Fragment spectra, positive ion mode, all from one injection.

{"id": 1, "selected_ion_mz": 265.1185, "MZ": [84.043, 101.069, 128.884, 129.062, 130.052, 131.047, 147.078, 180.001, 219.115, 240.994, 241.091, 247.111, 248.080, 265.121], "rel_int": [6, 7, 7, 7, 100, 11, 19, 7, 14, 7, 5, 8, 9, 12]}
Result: Likely Phenylacetylglutamine, NC(=O)CCC(NC(=O)Cc1ccccc1)C(=O)O or a close isomer (C13H16N2O4, [M+H]+). Likely class: Carboxylic acids and derivatives. Estimated probability 0.83. Retention 2.2 min.
Chance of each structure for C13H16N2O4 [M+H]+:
- 0.33 Phenylacetylglutamine, NC(=O)CCC(NC(=O)Cc1ccccc1)C(=O)O
- 0.67 other
Annotated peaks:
- 84.043 C4H6NO+
- 101.069 C4H9N2O+
- 147.078 C10H11O+

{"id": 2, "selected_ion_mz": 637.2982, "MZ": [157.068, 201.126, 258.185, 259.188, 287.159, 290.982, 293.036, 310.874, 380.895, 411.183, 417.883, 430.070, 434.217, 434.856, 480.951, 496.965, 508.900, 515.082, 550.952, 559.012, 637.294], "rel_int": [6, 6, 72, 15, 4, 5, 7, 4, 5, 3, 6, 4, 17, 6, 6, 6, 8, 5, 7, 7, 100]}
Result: C31H45N2O12+; most likely C31H44N2O12 as [M+H]+. No structure assigned. Likely class: Morphinans. This scan alone may not settle the call. Estimated probability 0.92. Retention 2.2 min.
Annotated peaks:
- 201.126 C14H17O+
- 258.185 C17H24NO+
- 287.159 C13H23N2O5+
- 411.183 C17H31O11+
- 434.217 C23H32NO7+
- 637.294 C31H45N2O12+ precursor

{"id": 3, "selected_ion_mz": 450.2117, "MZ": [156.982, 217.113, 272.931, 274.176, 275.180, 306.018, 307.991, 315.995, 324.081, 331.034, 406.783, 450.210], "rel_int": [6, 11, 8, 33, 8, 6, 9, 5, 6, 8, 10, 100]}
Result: Best ion formula, uncertain: C23H32NO8+. This scan alone may not settle the call. Retention 2.3 min.

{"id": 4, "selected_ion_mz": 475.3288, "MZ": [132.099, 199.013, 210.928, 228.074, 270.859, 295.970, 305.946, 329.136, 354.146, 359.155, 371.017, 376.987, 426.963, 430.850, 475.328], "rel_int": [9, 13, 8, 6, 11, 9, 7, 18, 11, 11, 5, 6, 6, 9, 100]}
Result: Best ion formula, uncertain: C24H44N4NaO4+. Another ion of the same compound would help confirm this. Retention 2.7 min.

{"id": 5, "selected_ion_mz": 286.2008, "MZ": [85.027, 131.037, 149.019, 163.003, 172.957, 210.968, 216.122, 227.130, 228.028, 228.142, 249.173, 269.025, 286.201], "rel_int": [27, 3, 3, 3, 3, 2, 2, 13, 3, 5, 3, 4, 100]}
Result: The ion is C15H28NO4+. This scan alone may not settle the call. Retention 2.9 min.

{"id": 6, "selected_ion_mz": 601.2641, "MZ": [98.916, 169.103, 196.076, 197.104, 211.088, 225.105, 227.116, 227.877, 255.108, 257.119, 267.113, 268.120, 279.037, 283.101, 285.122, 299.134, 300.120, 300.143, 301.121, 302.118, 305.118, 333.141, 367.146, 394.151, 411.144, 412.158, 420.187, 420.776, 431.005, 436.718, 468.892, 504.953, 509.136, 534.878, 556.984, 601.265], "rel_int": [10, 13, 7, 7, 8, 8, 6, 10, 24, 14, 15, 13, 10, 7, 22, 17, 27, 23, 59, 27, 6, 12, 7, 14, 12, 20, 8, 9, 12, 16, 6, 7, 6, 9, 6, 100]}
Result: Best ion formula, uncertain: C33H37N4O7+. This scan alone may not settle the call. Estimated probability 0.75. Retention 2.9 min.
Annotated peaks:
- 196.076 C13H10NO+
- 225.105 C7H17N2O6+
- 227.116 C14H15N2O+
- 255.108 C10H15N4O4+
- 283.101 C11H15N4O5+
- 285.122 C16H17N2O3+
- 299.134 C12H19N4O5+
- 300.143 C14H22NO6+
- 301.121 C21H17O2+
- 302.118 C20H16NO2+
- 305.118 C20H17O3+
- 394.151 C25H20N3O2+
- 601.265 C33H37N4O7+ precursor

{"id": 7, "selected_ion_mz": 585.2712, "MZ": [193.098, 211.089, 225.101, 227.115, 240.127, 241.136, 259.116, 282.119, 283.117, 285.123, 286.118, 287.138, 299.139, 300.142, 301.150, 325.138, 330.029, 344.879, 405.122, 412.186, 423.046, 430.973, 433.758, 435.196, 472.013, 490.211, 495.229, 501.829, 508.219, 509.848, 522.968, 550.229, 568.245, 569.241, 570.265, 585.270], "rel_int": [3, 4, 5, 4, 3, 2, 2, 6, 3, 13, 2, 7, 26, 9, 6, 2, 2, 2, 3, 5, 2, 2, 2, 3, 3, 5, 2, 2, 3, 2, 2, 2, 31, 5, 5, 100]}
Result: Best ion formula, uncertain: C33H37N4O6+. Likely class: Tetrapyrroles and derivatives. Estimated probability 0.84. Retention 2.9 min.
Chance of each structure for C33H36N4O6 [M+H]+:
- 0.09 C=CC1=C(C)C(=O)NC1=Cc1[nH]c(Cc2[nH]c(C=C3NC(=O)C(C)=C3C=C)c(C)c2CCC(=O)O)c(CCC(=O)O)c1C
- 0.05 C=Cc1c(O)[nH]c(=Cc2[nH]c(Cc3[nH]c(C=c4[nH]c(O)c(C=C)c4=C)c(C)c3CCC(=O)O)c(CCC(=O)O)c2C)c1=C
- 0.03 C=C=c1c(C)c(O)[nH]c1=Cc1[nH]c(Cc2[nH]c(C=c3[nH]c(O)c(C)c3=C=C)c(C)c2CCC(=O)O)c(CCC(=O)O)c1C
- 0.83 other
Annotated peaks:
- 193.098 C10H13N2O2+
- 225.101 C14H13N2O+
- 241.136 C8H21N2O6+
- 286.118 C15H16N3O3+
- 287.138 C16H19N2O3+
- 325.138 C15H21N2O6+
- 490.211 C31H28N3O3+ (C2H9NO3 lost)
- 495.229 C31H31N2O4+ (C2H6N2O2 lost)
- 508.219 C31H30N3O4+ (C2H7NO2 lost)
- 550.229 C33H32N3O5+ (H2O + NH3 lost)
- 568.245 C33H34N3O6+ (NH3 lost)
- 569.241 C32H33N4O6+ (CH4 lost)
- 585.270 C33H37N4O6+ precursor

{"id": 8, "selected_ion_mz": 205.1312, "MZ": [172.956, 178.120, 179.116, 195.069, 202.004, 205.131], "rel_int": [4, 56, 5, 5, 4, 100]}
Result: The ion is C10H18N2NaO+. This scan alone may not settle the call. Estimated probability 0.91. Retention 3.0 min.
Annotated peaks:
- 178.120 C9H17NNaO+ (HCN lost)
- 205.131 C10H18N2NaO+ precursor

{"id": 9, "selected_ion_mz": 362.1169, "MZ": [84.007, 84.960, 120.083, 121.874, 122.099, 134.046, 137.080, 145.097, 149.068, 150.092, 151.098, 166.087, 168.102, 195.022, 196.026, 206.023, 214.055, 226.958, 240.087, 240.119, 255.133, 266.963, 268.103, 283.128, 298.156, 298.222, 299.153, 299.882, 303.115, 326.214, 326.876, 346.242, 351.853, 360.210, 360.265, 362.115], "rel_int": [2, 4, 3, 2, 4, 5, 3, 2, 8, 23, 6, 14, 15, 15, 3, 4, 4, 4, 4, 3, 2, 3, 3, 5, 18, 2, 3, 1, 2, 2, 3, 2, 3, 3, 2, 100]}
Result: [M+H]+ of C17H19N3O4S, probably Omeprazole sulfone, COc1ccc2nc(S(=O)(=O)Cc3ncc(C)c(OC)c3C)[nH]c2c1. Likely class: Benzimidazoles. Estimated probability 0.90. Retention 3.0 min.
Chance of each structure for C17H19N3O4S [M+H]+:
- 0.90 Omeprazole sulfone, COc1ccc2nc(S(=O)(=O)Cc3ncc(C)c(OC)c3C)[nH]c2c1
- 0.10 other
Annotated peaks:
- 84.007 C3H2NO2+
- 120.083 C5H14NS+
- 134.046 C4H8NO4+
- 137.080 C5H13O4+
- 145.097 C6H13N2O2+
- 150.092 C9H12NO+ from *Cc1ncc(C)c(OC)c1C
- 168.102 C9H14NO2+
- 206.023 C5H8N3O4S+
- 298.156 C17H20N3O2+ (O2S lost)
- 303.115 C16H19N2O2S+ (CHNO2 lost)
- 362.115 C17H20N3O4S+ precursor

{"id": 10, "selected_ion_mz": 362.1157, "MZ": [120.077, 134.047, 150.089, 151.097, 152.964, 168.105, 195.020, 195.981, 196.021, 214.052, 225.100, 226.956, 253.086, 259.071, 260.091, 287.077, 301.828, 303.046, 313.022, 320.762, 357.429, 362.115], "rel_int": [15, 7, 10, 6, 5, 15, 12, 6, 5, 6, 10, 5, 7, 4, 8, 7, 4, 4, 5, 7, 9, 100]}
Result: Tentatively Omeprazole sulfone, COc1ccc2nc(S(=O)(=O)Cc3ncc(C)c(OC)c3C)[nH]c2c1 or a related isomer (C17H19N3O4S, [M+H]+). Estimated probability 0.57. Retention 3.1 min.
Chance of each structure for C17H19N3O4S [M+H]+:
- 0.41 Omeprazole sulfone, COc1ccc2nc(S(=O)(=O)Cc3ncc(C)c(OC)c3C)[nH]c2c1
- 0.05 5-hydroxyomeprazole, COc1ccc2nc([S+]([O-])Cc3ncc(CO)c(OC)c3C)[nH]c2c1
- 0.54 other
Annotated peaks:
- 120.077 C3H10N3O2+
- 150.089 C9H12NO+
- 214.052 C9H12NO3S+
- 225.100 C14H13N2O+
- 260.091 C14H14NO4+
- 362.115 C17H20N3O4S+ precursor

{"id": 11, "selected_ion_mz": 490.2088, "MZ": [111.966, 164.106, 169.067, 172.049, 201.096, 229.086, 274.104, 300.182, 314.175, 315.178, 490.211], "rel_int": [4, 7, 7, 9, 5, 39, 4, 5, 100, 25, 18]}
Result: C25H32NO9+; most likely C25H31NO9 as [M+H]+. No structure assigned. Likely class: Organooxygen compounds. Estimated probability 0.83. Retention 3.2 min.
Chance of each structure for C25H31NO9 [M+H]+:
- 0.12 COc1cc(C=CC=CC=CC(=O)N2CCCCC2)ccc1OC1OC(C(=O)O)C(O)C(O)C1O (in silico)
- 0.88 other
Annotated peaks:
- 164.106 C10H14NO+
- 229.086 C14H13O3+
- 300.182 C15H26NO5+
- 314.175 C19H24NO3+
- 490.211 C25H32NO9+ precursor

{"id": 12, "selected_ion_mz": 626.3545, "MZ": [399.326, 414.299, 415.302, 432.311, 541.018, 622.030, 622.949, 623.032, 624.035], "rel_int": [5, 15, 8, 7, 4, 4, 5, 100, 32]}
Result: C32H52NO11+; most likely C32H51NO11 as [M+H]+. No structure assigned. Some main peaks are unassigned, so the spectrum may be mixed. Retention 3.4 min.

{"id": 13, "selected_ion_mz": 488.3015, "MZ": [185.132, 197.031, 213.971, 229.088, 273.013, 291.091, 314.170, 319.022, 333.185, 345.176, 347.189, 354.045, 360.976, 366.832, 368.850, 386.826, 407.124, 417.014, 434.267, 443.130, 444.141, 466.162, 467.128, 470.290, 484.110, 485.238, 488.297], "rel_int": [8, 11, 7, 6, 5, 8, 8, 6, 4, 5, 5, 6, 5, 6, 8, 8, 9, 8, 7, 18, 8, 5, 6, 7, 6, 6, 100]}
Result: Best ion formula, uncertain: C26H43NNaO6+. This scan alone may not settle the call. Retention 3.4 min.

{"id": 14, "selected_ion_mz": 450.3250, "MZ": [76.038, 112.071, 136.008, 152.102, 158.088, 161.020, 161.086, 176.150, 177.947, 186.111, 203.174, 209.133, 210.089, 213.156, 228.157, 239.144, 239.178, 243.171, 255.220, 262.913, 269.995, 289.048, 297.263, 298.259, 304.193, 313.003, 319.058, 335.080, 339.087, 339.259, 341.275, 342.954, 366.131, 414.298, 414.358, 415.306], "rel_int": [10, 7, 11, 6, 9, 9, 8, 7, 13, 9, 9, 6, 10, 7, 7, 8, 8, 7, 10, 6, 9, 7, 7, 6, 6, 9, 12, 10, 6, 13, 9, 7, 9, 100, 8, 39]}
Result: Best ion formula, uncertain: C26H44NO5+. Likely class: Steroids and steroid derivatives. Estimated probability 0.66. Retention 3.5 min.
Chance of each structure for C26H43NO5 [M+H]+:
- 0.26 glycodeoxycholic acid, CC(CCC(=O)NCC(=O)O)C1CCC2C3CCC4CC(O)CCC4(C)C3CC(O)C12C
- 0.74 other
Annotated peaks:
- 76.038 C2H6NO2+
- 186.111 C9H16NO3+
- 209.133 C16H17+
- 210.089 C14H12NO+
- 228.157 C12H22NO3+
- 239.144 C17H19O+
- 239.178 C18H23+
- 243.171 C17H23O+
- 414.298 C26H40NO3+ (2 H2O lost)

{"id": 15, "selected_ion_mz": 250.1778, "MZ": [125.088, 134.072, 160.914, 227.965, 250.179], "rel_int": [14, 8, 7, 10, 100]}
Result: Best ion formula, uncertain: C15H24NO2+. This scan alone may not settle the call. Retention 3.6 min.

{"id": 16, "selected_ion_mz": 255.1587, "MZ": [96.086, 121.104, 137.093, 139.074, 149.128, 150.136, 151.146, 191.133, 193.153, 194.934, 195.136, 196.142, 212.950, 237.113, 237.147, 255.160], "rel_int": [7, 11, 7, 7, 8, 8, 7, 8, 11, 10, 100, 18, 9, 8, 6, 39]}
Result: Best ion formula, uncertain: C12H24NaO4+. This scan alone may not settle the call. Estimated probability 0.79. Retention 3.6 min.
Annotated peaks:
- 137.093 C7H14NaO+
- 139.074 C8H11O2+
- 237.147 C12H22NaO3+ (H2O lost)

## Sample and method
Sample origin: Homo sapiens
Acquired on: maXis
Project: DrugMetabolism
